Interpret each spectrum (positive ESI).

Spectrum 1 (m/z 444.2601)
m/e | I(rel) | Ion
211.1332 | 79 | C12H19O3+
271.1329 | 66 | 
285.1488 | 82 | 
303.1590 | 91 | 
331.1547 | 86 | C19H23O5+ (C3H15NO3 lost)
335.1857 | 65 | C19H27O5+ (C3H11NO3 lost)
345.1699 | 77 | C20H25O5+ (C2H13NO3 lost)
363.1812 | 100 | C20H27O6+ (C2H11NO2 lost)
395.1611 | 71 | 
395.2144 | 86 | 
ID: Tentative composition C22H38NO8+. Another ion of the same compound would help confirm this. Observed at 9.9 min.

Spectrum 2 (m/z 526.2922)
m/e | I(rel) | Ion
79.0549 | 24 | C6H7+
81.0706 | 27 | C6H9+
91.0548 | 30 | C7H7+
93.0704 | 36 | C7H9+
105.0704 | 29 | C8H9+
107.0861 | 27 | C8H11+
119.0860 | 28 | C9H11+
131.0857 | 26 | C10H11+
133.1014 | 29 | C10H13+
385.2740 | 100 | C25H37O3+ (C2H8NO4P lost)
ID: Tentative composition C27H45NO7P+. Observed at 9.9 min.

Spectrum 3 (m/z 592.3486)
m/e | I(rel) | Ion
81.0705 | 21 | C6H9+
93.0705 | 21 | C7H9+
105.0702 | 24 | C8H9+
107.0862 | 19 | C8H11+
119.0859 | 27 | C9H11+
130.0502 | 62 | C5H8NO3+
134.0814 | 35 | C5H12NO3+
144.0657 | 100 | C6H10NO3+
190.0711 | 86 | C7H12NO5+
592.3500 | 31 | C32H50NO9+ precursor
ID: Tentative composition C32H50NO9+. Observed at 9.9 min.

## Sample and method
Source given for the study: environmental samples
Instrument: Q Exactive
Preparation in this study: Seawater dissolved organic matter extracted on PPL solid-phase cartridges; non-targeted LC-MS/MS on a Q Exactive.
Extract: PPL solid-phase extraction
Material: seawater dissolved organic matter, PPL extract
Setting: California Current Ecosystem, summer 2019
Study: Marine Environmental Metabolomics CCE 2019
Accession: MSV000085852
